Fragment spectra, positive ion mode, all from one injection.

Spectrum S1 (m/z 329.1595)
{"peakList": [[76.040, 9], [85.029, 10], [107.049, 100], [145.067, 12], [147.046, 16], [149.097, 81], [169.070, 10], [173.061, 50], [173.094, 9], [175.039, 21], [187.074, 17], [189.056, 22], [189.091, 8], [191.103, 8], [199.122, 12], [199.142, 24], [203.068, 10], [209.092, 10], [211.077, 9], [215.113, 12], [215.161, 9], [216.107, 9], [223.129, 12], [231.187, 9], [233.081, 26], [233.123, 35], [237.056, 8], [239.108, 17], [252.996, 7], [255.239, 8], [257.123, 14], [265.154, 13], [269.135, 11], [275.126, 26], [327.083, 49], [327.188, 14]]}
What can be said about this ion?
Ion C16H25O7+, likely [M+H]+ of C16H24O7; structure open. A better scan would help confirm this. Estimated probability 0.81. Retention time: 2.5 min.
Peaks:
  85.029 = C4H5O2+
  107.049 = C7H7O+
  149.097 = C10H13O+ loss of C6H12O6
  169.070 = C5H13O6+ loss of C11H12O
  173.061 = C11H9O2+ loss of C5H16O5
  175.039 = C10H7O3+ loss of C6H18O4
  233.081 = C13H13O4+ loss of C3H12O3
  239.108 = C16H15O2+ loss of H10O5
  275.126 = C16H19O4+ loss of 3 H2O
Ranked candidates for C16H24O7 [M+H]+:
  0.33 Rhododendrin, CC(CCc1ccc(O)cc1)OC1OC(CO)C(O)C(O)C1O
  0.10 CC(O)CCc1ccc(OC2OC(CO)C(O)C(O)C2O)cc1
  0.57 not listed

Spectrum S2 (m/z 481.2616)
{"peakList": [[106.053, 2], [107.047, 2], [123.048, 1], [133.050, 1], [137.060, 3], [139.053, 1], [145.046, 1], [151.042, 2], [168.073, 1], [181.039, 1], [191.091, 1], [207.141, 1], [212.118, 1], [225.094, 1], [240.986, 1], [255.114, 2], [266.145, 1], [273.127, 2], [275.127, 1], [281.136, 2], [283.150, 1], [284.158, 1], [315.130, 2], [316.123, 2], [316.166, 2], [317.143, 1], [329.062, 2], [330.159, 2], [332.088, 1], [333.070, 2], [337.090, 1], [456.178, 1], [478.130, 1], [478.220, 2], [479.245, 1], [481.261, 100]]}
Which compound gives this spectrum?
Best ion formula, uncertain: C20H42NaO11+. Another ion of the same compound would help confirm this. Retention time: 2.5 min.

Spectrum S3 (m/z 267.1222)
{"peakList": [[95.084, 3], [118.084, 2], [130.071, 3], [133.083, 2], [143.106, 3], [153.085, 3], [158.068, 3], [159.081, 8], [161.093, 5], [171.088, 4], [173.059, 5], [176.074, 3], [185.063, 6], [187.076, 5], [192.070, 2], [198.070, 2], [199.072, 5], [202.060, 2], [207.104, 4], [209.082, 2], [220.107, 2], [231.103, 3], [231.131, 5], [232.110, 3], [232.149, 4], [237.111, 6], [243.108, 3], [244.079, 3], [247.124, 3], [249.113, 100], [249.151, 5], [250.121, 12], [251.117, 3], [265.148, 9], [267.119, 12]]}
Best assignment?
Ion C14H19O5+, likely [M+H]+ of C14H18O5; structure open. Estimated probability 0.89. Retention time: 2.5 min.
Peaks:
  159.081 = C11H11O+ loss of C3H8O4
  173.059 = C11H9O2+ loss of C3H10O3
  187.076 = C12H11O2+ loss of C2H8O3
  237.111 = C13H17O4+ loss of CH2O
  249.113 = C14H17O4+ loss of H2O
  267.119 = C14H19O5+ (precursor)

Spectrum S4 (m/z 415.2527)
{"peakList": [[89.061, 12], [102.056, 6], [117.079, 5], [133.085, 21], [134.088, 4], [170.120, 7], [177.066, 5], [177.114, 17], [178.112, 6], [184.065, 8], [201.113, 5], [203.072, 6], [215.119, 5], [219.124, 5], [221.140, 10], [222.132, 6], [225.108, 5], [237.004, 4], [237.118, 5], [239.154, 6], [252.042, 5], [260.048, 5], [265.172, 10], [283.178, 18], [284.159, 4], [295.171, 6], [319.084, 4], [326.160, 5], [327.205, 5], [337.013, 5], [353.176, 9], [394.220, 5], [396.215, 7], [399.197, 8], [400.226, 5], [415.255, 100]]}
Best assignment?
[M+H]+ of C18H38O10; best candidate, uncertain: Nonaethylene glycol, OCCOCCOCCOCCOCCOCCOCCOCCOCCO. Retention time: 2.5 min.

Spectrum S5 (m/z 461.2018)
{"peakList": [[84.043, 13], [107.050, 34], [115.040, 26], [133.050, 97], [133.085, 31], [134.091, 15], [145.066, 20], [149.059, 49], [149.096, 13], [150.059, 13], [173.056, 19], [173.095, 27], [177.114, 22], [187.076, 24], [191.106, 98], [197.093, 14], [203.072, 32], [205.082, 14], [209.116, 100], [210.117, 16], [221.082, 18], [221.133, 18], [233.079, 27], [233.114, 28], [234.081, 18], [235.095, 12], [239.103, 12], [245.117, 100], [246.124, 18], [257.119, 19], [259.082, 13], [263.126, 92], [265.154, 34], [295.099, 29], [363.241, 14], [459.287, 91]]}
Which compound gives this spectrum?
[M+H]+ of C21H32O11; probably CC(CCc1ccc(O)cc1)OC1OC(COC2OCC(O)(CO)C2O)C(O)C(O)C1O or a near isomer. A better scan would help confirm this. Estimated probability 0.76. Retention time: 2.5 min.
Peaks:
  107.050 = C7H7O+
  133.050 = C5H9O4+
  133.085 = C6H13O3+
  145.066 = C10H9O+
  149.059 = C9H9O2+
  149.096 = C10H13O+
  173.095 = C12H13O+
  187.076 = C12H11O2+
  191.106 = C12H15O2+
  209.116 = C12H17O3+
  221.082 = C12H13O4+
  221.133 = C17H17+
  233.079 = C13H13O4+
  235.095 = C13H15O4+
  245.117 = C15H17O3+
  259.082 = C11H15O7+
  263.126 = C15H19O4+ loss of C6H14O7
Ranked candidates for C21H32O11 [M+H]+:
  0.45 CC(CCc1ccc(O)cc1)OC1OC(COC2OCC(O)(CO)C2O)C(O)C(O)C1O
  0.03 CC(CCc1ccc(O)cc1)OC1OC(COC2OC(CO)C(O)C2O)C(O)C(O)C1O
  0.52 not listed

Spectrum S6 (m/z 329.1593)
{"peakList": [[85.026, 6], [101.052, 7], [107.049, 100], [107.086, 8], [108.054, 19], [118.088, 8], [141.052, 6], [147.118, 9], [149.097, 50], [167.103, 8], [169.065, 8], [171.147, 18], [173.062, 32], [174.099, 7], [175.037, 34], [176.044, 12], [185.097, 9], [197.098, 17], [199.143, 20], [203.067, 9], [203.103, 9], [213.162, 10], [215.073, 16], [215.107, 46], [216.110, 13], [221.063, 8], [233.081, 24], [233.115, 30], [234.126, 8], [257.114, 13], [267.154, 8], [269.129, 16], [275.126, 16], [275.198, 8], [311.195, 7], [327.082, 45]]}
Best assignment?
Best ion formula, uncertain: C16H25O7+. A better scan would help confirm this. Much of the strong signal is not assigned to this ion. Retention time: 2.5 min.

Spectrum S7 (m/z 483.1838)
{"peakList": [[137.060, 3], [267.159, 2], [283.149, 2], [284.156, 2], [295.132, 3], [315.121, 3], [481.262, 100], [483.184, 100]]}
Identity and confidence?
The ion is C21H32NaO11+. Another ion of the same compound would help confirm this. Retention time: 2.5 min.

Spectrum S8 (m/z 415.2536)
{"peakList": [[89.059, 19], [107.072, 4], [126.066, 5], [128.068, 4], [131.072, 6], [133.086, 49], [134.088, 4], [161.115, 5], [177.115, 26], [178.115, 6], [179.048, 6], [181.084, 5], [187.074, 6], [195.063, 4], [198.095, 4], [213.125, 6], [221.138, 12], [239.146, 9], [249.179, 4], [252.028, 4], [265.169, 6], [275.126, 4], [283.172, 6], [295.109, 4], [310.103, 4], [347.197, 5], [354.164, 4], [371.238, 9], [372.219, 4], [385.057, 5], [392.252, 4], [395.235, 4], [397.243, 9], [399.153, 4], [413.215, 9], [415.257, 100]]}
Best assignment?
[M+H]+ of C18H38O10, probably Nonaethylene glycol, OCCOCCOCCOCCOCCOCCOCCOCCOCCO. Class: Organooxygen compounds. Estimated probability 0.71. Retention time: 2.5 min.
Peaks:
  89.059 = C4H9O2+ (*CCOCCO)
  131.072 = C6H11O3+
  133.086 = C6H13O3+ (*CCOCCOCCO)
  181.084 = C10H13O3+
  187.074 = C12H11O2+
  221.138 = C10H21O5+ (*CCOCCOCCOCCOCCO)
  397.243 = C18H37O9+ loss of H2O
  415.257 = C18H39O10+ (precursor)
Ranked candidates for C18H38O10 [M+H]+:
  0.71 Nonaethylene glycol, OCCOCCOCCOCCOCCOCCOCCOCCOCCO
  0.07 OCCOCCOCCOCC(COCCO)COCCOCCOCCO
  0.06 OCCOCCOCCOCCOCCOCC(O)CCC(CO)(CO)CO
  0.16 not listed

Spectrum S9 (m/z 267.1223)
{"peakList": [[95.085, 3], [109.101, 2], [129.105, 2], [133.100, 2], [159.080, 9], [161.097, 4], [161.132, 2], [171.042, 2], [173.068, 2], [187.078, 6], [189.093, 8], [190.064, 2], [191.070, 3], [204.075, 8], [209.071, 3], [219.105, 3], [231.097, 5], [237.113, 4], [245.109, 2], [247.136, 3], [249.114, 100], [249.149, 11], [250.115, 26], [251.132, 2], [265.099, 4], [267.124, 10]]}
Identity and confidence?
Ion C14H19O5+, likely [M+H]+ of C14H18O5; structure open. A better scan would help confirm this. Estimated probability 0.78. Retention time: 2.5 min.
Peaks:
  159.080 = C11H11O+ loss of C3H8O4
  161.097 = C11H13O+ loss of C3H6O4
  237.113 = C13H17O4+ loss of CH2O
  249.114 = C14H17O4+ loss of H2O
  267.124 = C14H19O5+ (precursor)

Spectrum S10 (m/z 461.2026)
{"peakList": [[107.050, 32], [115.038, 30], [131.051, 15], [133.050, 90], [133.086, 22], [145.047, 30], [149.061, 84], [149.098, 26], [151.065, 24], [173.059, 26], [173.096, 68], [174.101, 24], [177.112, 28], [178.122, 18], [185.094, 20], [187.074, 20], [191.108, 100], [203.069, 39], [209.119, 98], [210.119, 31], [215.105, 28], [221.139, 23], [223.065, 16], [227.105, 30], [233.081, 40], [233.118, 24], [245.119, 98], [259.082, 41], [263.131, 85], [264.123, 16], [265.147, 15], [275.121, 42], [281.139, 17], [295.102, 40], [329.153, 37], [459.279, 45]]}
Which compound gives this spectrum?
[M+H]+ of C21H32O11; probably CC(CCc1ccc(O)cc1)OC1OC(COC2OCC(O)(CO)C2O)C(O)C(O)C1O or a near isomer. Class: Fatty Acyls. Estimated probability 0.80. Retention time: 2.5 min.
Peaks:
  107.050 = C7H7O+
  115.038 = C5H7O3+
  133.050 = C5H9O4+
  133.086 = C6H13O3+
  173.059 = C11H9O2+
  173.096 = C12H13O+
  177.112 = C8H17O4+
  187.074 = C12H11O2+
  191.108 = C12H15O2+
  203.069 = C12H11O3+
  215.105 = C14H15O2+
  221.139 = C10H21O5+
  227.105 = C15H15O2+
  233.081 = C13H13O4+
  233.118 = C14H17O3+
  245.119 = C15H17O3+
  259.082 = C11H15O7+
  281.139 = C15H21O5+ loss of C6H12O6
  295.102 = C11H19O9+ loss of C10H14O2
Ranked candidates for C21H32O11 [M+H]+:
  0.10 CC(CCc1ccc(O)cc1)OC1OC(COC2OCC(O)(CO)C2O)C(O)C(O)C1O
  0.90 not listed

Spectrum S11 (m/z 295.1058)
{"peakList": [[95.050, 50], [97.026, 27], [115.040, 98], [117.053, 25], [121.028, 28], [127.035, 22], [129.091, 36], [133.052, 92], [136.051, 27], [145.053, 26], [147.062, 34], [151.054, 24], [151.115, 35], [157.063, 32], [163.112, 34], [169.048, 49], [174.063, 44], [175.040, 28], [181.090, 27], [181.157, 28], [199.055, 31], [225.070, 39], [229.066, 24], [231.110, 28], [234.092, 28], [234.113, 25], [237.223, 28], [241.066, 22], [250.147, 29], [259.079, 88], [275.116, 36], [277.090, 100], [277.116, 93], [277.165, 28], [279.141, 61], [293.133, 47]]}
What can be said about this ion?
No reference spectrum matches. No confident formula. Precursor loses C6H10O5 to 133.052. By mass alone: 117.053 C5H9O3+. Retention time: 2.5 min.

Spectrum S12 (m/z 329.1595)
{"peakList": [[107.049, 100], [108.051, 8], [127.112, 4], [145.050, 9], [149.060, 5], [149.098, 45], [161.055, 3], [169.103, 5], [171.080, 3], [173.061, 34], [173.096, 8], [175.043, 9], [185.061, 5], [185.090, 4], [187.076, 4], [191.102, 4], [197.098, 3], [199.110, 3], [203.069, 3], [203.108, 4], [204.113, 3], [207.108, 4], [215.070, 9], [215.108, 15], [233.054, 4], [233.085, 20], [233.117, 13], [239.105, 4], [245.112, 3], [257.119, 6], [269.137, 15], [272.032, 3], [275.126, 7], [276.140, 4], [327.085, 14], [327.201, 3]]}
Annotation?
[M+H]+ of C16H24O7; a weak lead is Rhododendrin, CC(CCc1ccc(O)cc1)OC1OC(CO)C(O)C(O)C1O or something close to it. Estimated probability 0.50. Retention time: 2.5 min.
Peaks:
  107.049 = C7H7O+
  145.050 = C6H9O4+ loss of C10H16O3
  149.060 = C9H9O2+ loss of C7H16O5
  173.061 = C11H9O2+ loss of C5H16O5
  173.096 = C12H13O+ loss of C4H12O6
  215.070 = C13H11O3+ loss of C3H14O4
  215.108 = C14H15O2+ loss of C2H10O5
  233.117 = C14H17O3+ loss of C2H8O4
  239.105 = C16H15O2+ loss of H10O5
  269.137 = C14H21O5+ loss of C2H4O2
  275.126 = C16H19O4+ loss of 3 H2O
Ranked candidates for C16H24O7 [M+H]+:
  0.38 Rhododendrin, CC(CCc1ccc(O)cc1)OC1OC(CO)C(O)C(O)C1O
  0.05 CC(O)CCc1ccc(OC2OC(CO)C(O)C(O)C2O)cc1
  0.57 not listed

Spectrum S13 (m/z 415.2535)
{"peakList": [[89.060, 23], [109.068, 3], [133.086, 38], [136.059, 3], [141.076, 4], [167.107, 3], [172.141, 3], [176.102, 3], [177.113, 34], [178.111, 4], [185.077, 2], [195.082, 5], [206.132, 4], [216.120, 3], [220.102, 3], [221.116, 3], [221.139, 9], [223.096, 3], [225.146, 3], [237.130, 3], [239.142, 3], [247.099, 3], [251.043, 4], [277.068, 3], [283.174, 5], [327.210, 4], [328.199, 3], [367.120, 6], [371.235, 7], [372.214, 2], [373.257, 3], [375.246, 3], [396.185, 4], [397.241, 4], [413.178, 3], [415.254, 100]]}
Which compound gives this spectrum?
[M+H]+ of C18H38O10, probably Nonaethylene glycol, OCCOCCOCCOCCOCCOCCOCCOCCOCCO. Estimated probability 0.80. Retention time: 2.5 min.
Peaks:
  89.060 = C4H9O2+ (*CCOCCO)
  133.086 = C6H13O3+ (*CCOCCOCCO)
  167.107 = C10H15O2+
  177.113 = C8H17O4+ (*CCOCCOCCOCCO)
  195.082 = C14H11O+
  221.116 = C13H17O3+ loss of C5H22O7
  221.139 = C10H21O5+ (*CCOCCOCCOCCOCCO)
  223.096 = C12H15O4+ loss of C6H24O6
  283.174 = C12H27O7+ (*OCCOCCOCCOCCOCCOCCO)
  397.241 = C18H37O9+ loss of H2O
  415.254 = C18H39O10+ (precursor)
Ranked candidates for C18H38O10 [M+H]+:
  0.80 Nonaethylene glycol, OCCOCCOCCOCCOCCOCCOCCOCCOCCO
  0.09 OCCOCCOCCOCC(COCCO)COCCOCCOCCO
  0.04 OCCOCCOCCOCCOCCOCC(O)CCC(CO)(CO)CO
  0.07 not listed

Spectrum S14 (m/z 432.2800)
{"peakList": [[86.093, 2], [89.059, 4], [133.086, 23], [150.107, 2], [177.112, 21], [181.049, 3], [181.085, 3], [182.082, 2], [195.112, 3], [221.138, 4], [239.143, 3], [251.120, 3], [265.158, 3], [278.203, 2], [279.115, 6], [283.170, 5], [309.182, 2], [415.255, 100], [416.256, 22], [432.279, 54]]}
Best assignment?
[M+NH4]+ of C18H38O10, probably Nonaethylene glycol, OCCOCCOCCOCCOCCOCCOCCOCCOCCO. Class: Organooxygen compounds. Estimated probability 0.83. Retention time: 2.6 min.
Peaks:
  89.059 = C4H9O2+ (*CCOCCO)
  133.086 = C6H13O3+ (*CCOCCOCCO)
  177.112 = C8H17O4+ (*CCOCCOCCOCCO)
  415.255 = C18H39O10+ loss of NH3
  432.279 = C18H42NO10+ (precursor)
Ranked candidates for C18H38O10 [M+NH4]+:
  0.83 Nonaethylene glycol, OCCOCCOCCOCCOCCOCCOCCOCCOCCO
  0.17 not listed

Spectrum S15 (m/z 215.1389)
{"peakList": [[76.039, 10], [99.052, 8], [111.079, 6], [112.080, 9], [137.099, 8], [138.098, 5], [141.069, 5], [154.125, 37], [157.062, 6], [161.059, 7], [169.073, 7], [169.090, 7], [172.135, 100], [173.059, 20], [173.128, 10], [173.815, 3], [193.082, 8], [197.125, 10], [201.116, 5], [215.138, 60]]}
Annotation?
Ion C10H19N2O3+, likely [M+H]+ of C10H18N2O3; structure open. Estimated probability 0.85. Retention time: 2.6 min.
Peaks:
  76.039 = C2H6NO2+ loss of C8H13NO
  157.062 = C6H9N2O3+ loss of C4H10
  172.135 = C9H18NO2+ loss of HNCO
  173.128 = C8H17N2O2+ loss of C2H2O
  215.138 = C10H19N2O3+ (precursor)
Ranked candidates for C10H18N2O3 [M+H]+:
  0.11 Dethiobiotin, CC1NC(=O)NC1CCCCCC(=O)O
  0.89 not listed

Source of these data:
Organism or sample type: Homo sapiens
MS platform: maXis
Preparation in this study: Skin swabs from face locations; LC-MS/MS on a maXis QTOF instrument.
Run details: treatment: Colgate facial cleanser; time: day 1, 8 hours after first use; material: facial skin swab
Dataset: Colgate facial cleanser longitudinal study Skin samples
Keywords: Facial cleanser, skin, temporal
